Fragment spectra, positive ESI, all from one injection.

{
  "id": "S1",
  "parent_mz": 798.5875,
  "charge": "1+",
  "peaks": [[159.1168, 2.5], [319.2421, 3.1], [337.2525, 15.1, "C24H33O+"], [338.2558, 3.8], [355.2631, 46.1, "C24H35O2+"], [356.2665, 11.6], [357.2794, 3.4], [373.2736, 71.6, "C24H37O3+"], [374.2770, 17.8], [391.2842, 100.0, "C24H39O4+"], [392.2875, 24.5], [408.3107, 8.6, "C24H42NO4+"], [409.3142, 2.1]]
}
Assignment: [2M+NH4]+ of C24H38O4; a weak lead is 12-Ketolithocholic acid, CC(CCC(=O)O)C1CCC2C3CCC4CC(O)CCC4(C)C3CC(=O)C12C or something close to it. Another ion of the same compound would help confirm this. Retention time: 278 s.

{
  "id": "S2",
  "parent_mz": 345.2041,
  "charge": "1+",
  "peaks": [[67.0546, 10.7, "C5H7+"], [69.0702, 13.4, "C5H9+"], [81.0700, 14.2, "C6H9+"], [83.0856, 7.5, "C6H11+"], [91.0541, 6.1, "C7H7+"], [91.8884, 10.4], [93.0699, 10.3, "C7H9+"], [95.0856, 21.0, "C7H11+"], [97.0649, 13.6, "C6H9O+"], [97.1015, 6.5, "C7H13+"], [98.9842, 35.9], [99.0441, 8.1, "C5H7O2+"], [109.0648, 6.9, "C7H9O+"], [109.1012, 12.6, "C8H13+"], [111.0806, 9.0, "C7H11O+"], [113.0598, 11.9, "C6H9O2+"], [119.0857, 11.0, "C9H11+"], [121.1013, 8.8, "C9H13+"], [123.0807, 11.6, "C8H11O+"], [125.0961, 9.3, "C8H13O+"], [127.1119, 10.4, "C8H15O+"], [133.1015, 7.3, "C10H13+"], [139.1118, 15.1, "C9H15O+"], [147.1170, 8.6, "C11H15+"], [149.0962, 6.3, "C10H13O+"], [153.0910, 6.1, "C9H13O2+"], [153.1275, 7.8, "C10H17O+"], [155.1069, 7.1, "C9H15O2+"], [165.0909, 13.1, "C10H13O2+"], [174.9922, 7.5], [181.1219, 6.7, "C11H17O2+"], [265.2165, 19.3, "C17H29O2+ (C2HNaO2 lost)"], [275.2003, 10.3, "C18H27O2+ (CH3NaO2 lost)"], [293.2116, 23.1, "C18H29O3+ (CHNaO lost)"], [311.2222, 18.4], [345.2037, 100.0, "precursor"]]
}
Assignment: Best ion formula, uncertain: C19H30NaO4+. Retention time: 280 s.
Structure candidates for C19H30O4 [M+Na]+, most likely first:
- Rapanone, CCCCCCCCCCCCCC1=C(O)C(=O)C=C(O)C1=O (0.10)
- decylubiquinone, CCCCCCCCCCC1=C(C)C(=O)C(OC)=C(OC)C1=O (0.07)
- other (0.83)

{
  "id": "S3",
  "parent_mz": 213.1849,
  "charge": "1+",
  "peaks": [[55.0547, 13.9, "C4H7+"], [57.0339, 11.0, "C3H5O+"], [57.0704, 12.5, "C4H9+"], [67.0545, 27.5, "C5H7+"], [69.0702, 12.2, "C5H9+"], [71.0495, 18.0, "C4H7O+"], [72.0810, 8.5], [73.0651, 13.4, "C4H9O+"], [79.0544, 8.9, "C6H7+"], [81.0700, 58.5, "C6H9+"], [83.0857, 17.4, "C6H11+"], [85.0649, 11.7, "C5H9O+"], [88.0758, 23.0], [93.0700, 20.5, "C7H9+"], [95.0856, 100.0, "C7H11+"], [97.0648, 16.3, "C6H9O+"], [97.1013, 11.6, "C7H13+"], [99.0442, 7.2, "C5H7O2+"], [99.0806, 10.4, "C6H11O+"], [100.1121, 7.9], [107.0856, 27.1, "C8H11+"], [109.0649, 8.6, "C7H9O+"], [109.1013, 29.5, "C8H13+"], [113.0599, 6.7, "C6H9O2+"], [121.1013, 35.5], [123.0807, 8.4], [123.1169, 8.0, "C9H15+ (C4H10O2 lost)"], [131.9298, 6.8], [135.1171, 30.8, "C10H15+ (C3H10O2 lost)"], [137.0964, 11.2], [137.1330, 14.3, "C10H17+ (C3H8O2 lost)"], [139.0391, 9.0], [141.0550, 17.6], [149.9407, 6.3], [177.1641, 27.8, "C13H21+ (2 H2O lost)"], [213.1852, 83.9, "precursor"]]
}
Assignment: C13H25O2+; most likely C13H24O2 as [M+H]+. No structure assigned. Retention time: 283 s.

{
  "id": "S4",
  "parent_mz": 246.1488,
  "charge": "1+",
  "peaks": [[89.0233, 2.4], [94.0651, 38.8, "C6H8N+"], [95.0684, 2.5], [111.0441, 100.0, "C6H7O2+"], [112.0475, 7.0], [124.0871, 92.4], [125.0905, 2.5], [146.0602, 23.4, "C9H8NO+"], [147.0636, 2.2], [148.0872, 2.9], [158.0964, 9.2, "C11H12N+ (C4H8O2 lost)"], [165.1136, 2.7], [176.1071, 2.2], [186.0916, 20.9, "C12H12NO+ (C3H8O lost)"], [187.0951, 2.7], [204.1021, 22.6, "C12H14NO2+ (C3H6 lost)"], [205.1056, 3.1], [246.1487, 21.8, "precursor"]]
}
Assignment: C15H20NO2+; most likely C15H19NO2 as [M+H]+. No structure assigned. Retention time: 289 s.

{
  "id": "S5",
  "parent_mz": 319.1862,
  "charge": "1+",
  "peaks": [[55.0547, 30.8, "C4H7+"], [56.0500, 48.8, "C3H6N+"], [56.0625, 16.2], [67.0546, 6.4, "C5H7+"], [69.0702, 8.2, "C5H9+"], [81.0700, 14.6, "C6H9+"], [82.0779, 5.8], [83.0493, 38.9, "C5H7O+"], [83.0856, 15.0, "C6H11+"], [84.0445, 84.5, "C4H6NO+"], [85.0479, 5.3], [85.0648, 9.2, "C5H9O+"], [86.0601, 31.4, "C4H8NO+"], [89.0233, 13.4, "C3H5O3+"], [93.0699, 5.5, "C7H9+"], [95.0855, 9.5, "C7H11+"], [97.0648, 7.2, "C6H9O+"], [97.1013, 6.1, "C7H13+"], [99.0805, 5.3, "C6H11O+"], [101.0598, 6.8, "C5H9O2+"], [107.0856, 27.0, "C8H11+"], [109.1013, 8.1, "C8H13+"], [112.0883, 6.8], [115.0391, 11.2, "C5H7O3+"], [119.0857, 5.5, "C9H11+"], [121.1014, 5.7, "C9H13+"], [122.1092, 35.4], [123.1170, 100.0, "C9H15+"], [124.0759, 5.2, "C7H10NO+"], [124.1204, 11.5], [125.0963, 56.0, "C8H13O+"], [126.0997, 5.3], [129.0184, 6.1, "C5H5O4+"], [139.1122, 5.4, "C9H15O+"], [140.1199, 15.0], [170.1177, 24.6, "C9H16NO2+"]]
}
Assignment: C14H27N2O6+; most likely C14H23NO6 as [M+NH4]+. No structure assigned. Another ion of the same compound would help confirm this. Retention time: 294 s.

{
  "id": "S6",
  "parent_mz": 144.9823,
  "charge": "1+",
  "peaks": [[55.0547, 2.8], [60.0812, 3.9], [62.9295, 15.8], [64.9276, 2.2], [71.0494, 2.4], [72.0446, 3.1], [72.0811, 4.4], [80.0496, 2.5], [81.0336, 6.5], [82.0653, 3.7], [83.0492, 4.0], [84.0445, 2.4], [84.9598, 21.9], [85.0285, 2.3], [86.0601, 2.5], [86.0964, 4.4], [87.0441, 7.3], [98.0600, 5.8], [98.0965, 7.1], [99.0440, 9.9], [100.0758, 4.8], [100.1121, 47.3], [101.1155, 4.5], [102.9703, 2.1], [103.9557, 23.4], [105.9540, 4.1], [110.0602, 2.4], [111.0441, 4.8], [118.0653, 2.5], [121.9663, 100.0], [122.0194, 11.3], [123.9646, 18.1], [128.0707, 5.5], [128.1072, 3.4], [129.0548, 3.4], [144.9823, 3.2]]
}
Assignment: Likely inorganic or metal-containing ion. A better scan would help confirm this. Retention time: 287 s.

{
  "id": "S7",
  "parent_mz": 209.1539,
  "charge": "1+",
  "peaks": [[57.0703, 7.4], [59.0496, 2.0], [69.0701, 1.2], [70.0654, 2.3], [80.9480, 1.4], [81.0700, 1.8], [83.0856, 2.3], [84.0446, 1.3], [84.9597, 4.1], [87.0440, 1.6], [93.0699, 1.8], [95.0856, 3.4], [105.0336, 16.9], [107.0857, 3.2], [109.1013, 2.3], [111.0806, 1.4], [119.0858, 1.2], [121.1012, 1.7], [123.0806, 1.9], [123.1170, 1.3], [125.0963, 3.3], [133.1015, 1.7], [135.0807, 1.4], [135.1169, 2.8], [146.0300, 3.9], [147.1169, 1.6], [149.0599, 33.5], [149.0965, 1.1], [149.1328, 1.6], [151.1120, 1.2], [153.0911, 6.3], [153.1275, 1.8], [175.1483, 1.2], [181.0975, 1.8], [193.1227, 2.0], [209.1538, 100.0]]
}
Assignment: C13H21O2+; most likely C13H20O2 as [M+H]+. No structure assigned. Retention time: 285 s.

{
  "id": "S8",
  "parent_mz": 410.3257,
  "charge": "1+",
  "peaks": [[67.0544, 5.2, "C5H7+"], [69.0702, 7.4, "C5H9+"], [81.0700, 15.0, "C6H9+"], [83.0857, 6.8, "C6H11+"], [89.0597, 7.6], [91.8898, 5.1], [93.0699, 5.9, "C7H9+"], [95.0855, 9.8, "C7H11+"], [97.0648, 5.9, "C6H9O+"], [99.0441, 5.7, "C5H7O2+"], [101.0598, 6.8, "C5H9O2+"], [105.0698, 5.4, "C8H9+"], [107.0856, 9.9, "C8H11+"], [109.1015, 12.1, "C8H13+"], [111.0806, 5.2, "C7H11O+"], [119.0858, 6.1, "C9H11+"], [121.1014, 12.9, "C9H13+"], [133.1014, 10.2, "C10H13+"], [135.1171, 14.6, "C10H15+"], [147.1171, 6.8, "C11H15+"], [149.1326, 12.9, "C11H17+"], [161.1325, 13.1, "C12H17+"], [163.1481, 8.5, "C12H19+"], [175.1486, 14.9, "C13H19+"], [177.1274, 5.1, "C12H17O+"], [180.9899, 5.6], [181.1225, 6.3, "C11H17O2+"], [195.1232, 5.7], [195.1384, 5.0, "C12H19O2+"], [201.1641, 5.1, "C15H21+"], [215.1796, 10.2, "C16H23+"], [221.1538, 6.5, "C14H21O2+"], [275.2003, 7.2], [339.2685, 7.6, "C24H35O+ (H9NO3 lost)"], [357.2787, 100.0, "C24H37O2+ (2 H2O + NH3 lost)"], [358.2819, 24.9]]
}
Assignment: [M+NH4]+ of C24H40O4; a weak lead is Hyodeoxycholic acid, CC(CCC(=O)O)C1CCC2C3CC(O)C4CC(O)CCC4(C)C3CCC12C or something close to it. Class: Steroids and steroid derivatives. Retention time: 293 s.

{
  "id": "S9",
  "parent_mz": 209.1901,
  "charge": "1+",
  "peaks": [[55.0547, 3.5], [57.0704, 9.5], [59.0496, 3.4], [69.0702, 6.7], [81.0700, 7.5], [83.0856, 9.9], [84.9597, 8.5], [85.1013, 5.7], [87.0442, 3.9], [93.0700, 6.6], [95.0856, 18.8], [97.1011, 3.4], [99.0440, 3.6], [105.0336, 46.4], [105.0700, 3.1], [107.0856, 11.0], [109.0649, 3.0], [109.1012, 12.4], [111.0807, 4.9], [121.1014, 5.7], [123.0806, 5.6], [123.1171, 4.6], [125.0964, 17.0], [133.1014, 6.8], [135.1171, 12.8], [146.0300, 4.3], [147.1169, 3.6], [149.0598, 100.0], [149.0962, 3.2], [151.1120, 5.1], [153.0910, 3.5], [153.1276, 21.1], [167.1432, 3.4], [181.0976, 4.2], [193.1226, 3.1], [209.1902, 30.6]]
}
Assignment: The ion is C14H25O+. Retention time: 283 s.

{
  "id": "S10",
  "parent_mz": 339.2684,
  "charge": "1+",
  "peaks": [[62.0604, 9.4], [71.0858, 9.9, "C5H11+"], [81.0701, 11.8, "C6H9+"], [85.0648, 10.7, "C5H9O+"], [93.0699, 9.5, "C7H9+"], [95.0856, 14.7, "C7H11+"], [99.0805, 8.9, "C6H11O+"], [105.0701, 5.4, "C8H9+"], [107.0856, 7.8, "C8H11+"], [109.1013, 9.2, "C8H13+"], [113.0597, 5.3], [121.1015, 11.9, "C9H13+"], [125.0965, 6.6, "C8H13O+"], [133.1014, 9.7, "C10H13+"], [135.1174, 11.3, "C10H15+"], [139.0758, 5.1], [147.1171, 7.8, "C11H15+"], [149.1327, 9.5, "C11H17+"], [159.1168, 13.1, "C12H15+"], [161.1324, 8.9, "C12H17+"], [173.1327, 7.0, "C13H17+"], [187.1479, 5.1, "C14H19+"], [199.1486, 7.8, "C15H19+"], [211.1484, 8.3, "C16H19+"], [213.1639, 7.1, "C16H21+"], [225.1637, 5.5, "C17H21+"], [227.1798, 6.9, "C17H23+"], [241.1947, 5.4, "C18H25+ (C6H10O lost)"], [259.1694, 70.3], [260.1724, 9.3], [305.1740, 8.9], [320.2587, 12.8], [321.2580, 75.0, "C24H33+ (H2O lost)"], [322.2608, 15.1], [323.1856, 8.0], [339.2683, 100.0, "precursor"]]
}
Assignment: Best ion formula, uncertain: C24H35O+. Retention time: 294 s.

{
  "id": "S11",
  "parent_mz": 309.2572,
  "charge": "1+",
  "peaks": [[57.0703, 4.6, "C4H9+"], [67.0545, 6.1, "C5H7+"], [69.0702, 4.8, "C5H9+"], [71.0494, 5.0], [81.0700, 12.2, "C6H9+"], [93.0699, 9.0, "C7H9+"], [95.0856, 11.0, "C7H11+"], [99.0442, 5.8], [105.0699, 9.1, "C8H9+"], [107.0856, 16.0, "C8H11+"], [109.1012, 19.5, "C8H13+"], [119.0857, 8.5, "C9H11+"], [121.1014, 14.4, "C9H13+"], [123.0806, 7.6], [123.1169, 4.8, "C9H15+"], [127.1120, 15.7], [133.1014, 6.1, "C10H13+"], [134.0967, 17.1], [145.1014, 52.2, "C11H13+"], [146.1046, 6.7], [147.1170, 10.9, "C11H15+"], [149.1325, 17.8, "C11H17+"], [151.1118, 8.2], [155.1066, 5.6], [159.1169, 7.5, "C12H15+"], [161.1323, 5.6, "C12H17+"], [173.1326, 5.6, "C13H17+"], [199.1484, 8.5, "C15H19+"], [201.1641, 12.0, "C15H21+"], [209.1538, 6.3], [213.1640, 9.1, "C16H21+ (C7H12 lost)"], [215.1794, 8.1, "C16H23+ (C7H10 lost)"], [227.1639, 6.3], [227.1794, 6.0, "C17H23+ (C6H10 lost)"], [293.2111, 4.9], [309.2575, 100.0, "precursor"]]
}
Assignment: Best ion formula, uncertain: C23H33+. A better scan would help confirm this. Retention time: 282 s.

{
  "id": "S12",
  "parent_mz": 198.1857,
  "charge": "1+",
  "peaks": [[55.0547, 0.9, "C4H7+"], [57.0704, 1.5, "C4H9+"], [62.9821, 1.2], [69.0702, 3.5, "C5H9+"], [71.0494, 0.6], [71.0858, 1.6, "C5H11+"], [74.0966, 2.5, "C4H12N+"], [81.0700, 0.6, "C6H9+"], [83.0856, 1.5, "C6H11+"], [86.0601, 15.4, "C4H8NO+"], [87.0634, 0.6], [88.9684, 0.8], [95.0855, 1.5, "C7H11+"], [97.0076, 0.6], [97.0648, 0.7, "C6H9O+"], [100.0757, 1.0, "C5H10NO+ (C7H14 lost)"], [106.9920, 3.6], [107.0857, 1.0, "C8H11+ (C4H13NO lost)"], [111.0805, 0.6], [111.1170, 1.6, "C8H15+ (C4H9NO lost)"], [114.0916, 0.5], [121.1013, 0.9, "C9H13+ (C3H11NO lost)"], [123.0806, 1.3], [125.0027, 3.0], [128.1070, 0.5], [128.9509, 3.9], [135.9457, 1.6], [146.9616, 1.3], [158.0029, 3.4], [158.1542, 0.6, "C9H20NO+ (C3H4 lost)"], [158.9613, 1.1], [163.1482, 0.7, "C12H19+ (H2O + NH3 lost)"], [176.0138, 0.6], [198.1856, 100.0, "precursor"]]
}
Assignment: C12H24NO+; most likely C12H23NO as [M+H]+. No structure assigned. A better scan would help confirm this. Retention time: 289 s.

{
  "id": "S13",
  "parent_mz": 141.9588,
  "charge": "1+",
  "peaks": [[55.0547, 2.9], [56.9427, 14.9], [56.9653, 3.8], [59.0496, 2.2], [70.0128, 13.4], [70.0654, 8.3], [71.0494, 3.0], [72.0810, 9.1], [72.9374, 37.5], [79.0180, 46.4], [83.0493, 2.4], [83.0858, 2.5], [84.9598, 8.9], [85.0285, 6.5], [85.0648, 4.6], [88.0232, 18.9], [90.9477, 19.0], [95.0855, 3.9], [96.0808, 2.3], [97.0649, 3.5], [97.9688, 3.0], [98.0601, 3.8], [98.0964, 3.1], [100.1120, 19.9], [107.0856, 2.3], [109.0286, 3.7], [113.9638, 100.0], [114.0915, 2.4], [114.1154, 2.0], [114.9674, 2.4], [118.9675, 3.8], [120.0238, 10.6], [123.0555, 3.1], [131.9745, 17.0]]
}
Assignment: Probably not a sample metabolite as such: iron adduct ion, FeC3H4NO2+. Retention time: 287 s.

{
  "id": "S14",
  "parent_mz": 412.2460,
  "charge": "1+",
  "peaks": [[60.0812, 3.5], [69.0702, 2.2], [81.0700, 4.1, "C6H9+"], [83.0857, 2.1], [85.0286, 5.5, "C4H5O2+"], [89.0596, 4.6, "C4H9O2+"], [95.0855, 4.4, "C7H11+"], [109.1014, 4.3, "C8H13+"], [111.1169, 2.2], [121.1012, 2.1], [134.9846, 2.7], [152.9950, 11.5, "C3H6O5P+"], [162.9792, 10.8, "C4H4O5P+"], [180.9898, 100.0, "C4H6O6P+"], [181.9932, 5.3], [199.0007, 3.6], [237.0524, 13.1], [255.0625, 7.4, "C8H16O7P+"], [293.1146, 6.9], [311.1251, 6.6, "C12H24O7P+"], [367.1885, 4.3, "C16H32O7P+ (C2H7N lost)"]]
}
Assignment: C18H39NO7P+; most likely C18H35O7P as [M+NH4]+. No structure assigned. Retention time: 287 s.

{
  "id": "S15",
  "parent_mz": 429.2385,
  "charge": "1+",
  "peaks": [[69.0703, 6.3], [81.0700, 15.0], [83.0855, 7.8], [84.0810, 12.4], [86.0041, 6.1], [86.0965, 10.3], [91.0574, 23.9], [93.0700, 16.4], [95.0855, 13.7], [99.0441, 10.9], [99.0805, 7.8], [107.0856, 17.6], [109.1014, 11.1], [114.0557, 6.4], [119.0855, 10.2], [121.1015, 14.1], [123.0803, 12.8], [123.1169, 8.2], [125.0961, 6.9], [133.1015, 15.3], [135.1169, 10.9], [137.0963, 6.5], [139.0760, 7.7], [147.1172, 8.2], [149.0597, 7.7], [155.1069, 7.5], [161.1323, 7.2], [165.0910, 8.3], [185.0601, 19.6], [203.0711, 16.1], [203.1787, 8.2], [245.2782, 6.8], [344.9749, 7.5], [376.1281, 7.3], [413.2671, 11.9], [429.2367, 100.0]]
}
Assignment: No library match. No confident formula. By mass alone: 161.1323 C12H17+, 155.1069 C9H15O2+, 147.1172 C11H15+, 139.0760 C8H11O2+, 137.0963 C9H13O+, 135.1169 C10H15+, 133.1015 C10H13+, 125.0961 C8H13O+, 123.1169 C9H15+, 123.0803 C8H11O+, 121.1015 C9H13+, 119.0855 C9H11+, 109.1014 C8H13+, 107.0856 C8H11+, 99.0805 C6H11O+, 99.0441 C5H7O2+, 95.0855 C7H11+, 93.0700 C7H9+, 86.0965 C5H12N+, 84.0810 C5H10N+, 83.0855 C6H11+, 81.0700 C6H9+, 69.0703 C5H9+. Possible markers: 86.0965 (leucine or isoleucine immonium), 84.0810 (lysine or pipecolate immonium). Retention time: 281 s.

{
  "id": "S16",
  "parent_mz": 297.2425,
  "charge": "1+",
  "peaks": [[55.0547, 15.6, "C4H7+"], [57.0703, 17.4, "C4H9+"], [67.0545, 55.1, "C5H7+"], [69.0701, 30.6, "C5H9+"], [71.0494, 13.7, "C4H7O+"], [71.0858, 12.6, "C5H11+"], [79.0544, 17.6, "C6H7+"], [81.0700, 85.9, "C6H9+"], [83.0856, 22.7, "C6H11+"], [85.0649, 16.4, "C5H9O+"], [91.0542, 13.2, "C7H7+"], [93.0699, 25.6, "C7H9+"], [95.0855, 83.0, "C7H11+"], [97.1012, 22.8, "C7H13+"], [98.0600, 53.2], [101.0599, 12.5, "C5H9O2+"], [105.0335, 13.0, "C7H5O+"], [105.0700, 15.9, "C8H9+"], [107.0856, 25.7, "C8H11+"], [109.1013, 61.3, "C8H13+"], [119.0856, 14.4, "C9H11+"], [121.1013, 33.4, "C9H13+"], [123.0805, 11.0, "C8H11O+"], [123.1170, 22.9, "C9H15+"], [133.1014, 21.9, "C10H13+"], [135.1170, 25.7, "C10H15+"], [147.1169, 15.0, "C11H15+"], [161.1323, 15.4, "C12H17+"], [163.0753, 31.1], [169.0648, 33.9], [197.0604, 14.3], [199.0754, 18.6], [227.0701, 58.4], [261.2218, 14.9, "C18H29O+ (2 H2O lost)"], [279.2317, 43.4, "C18H31O2+ (H2O lost)"], [280.2634, 100.0]]
}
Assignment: The ion is C18H33O3+. Retention time: 279 s.
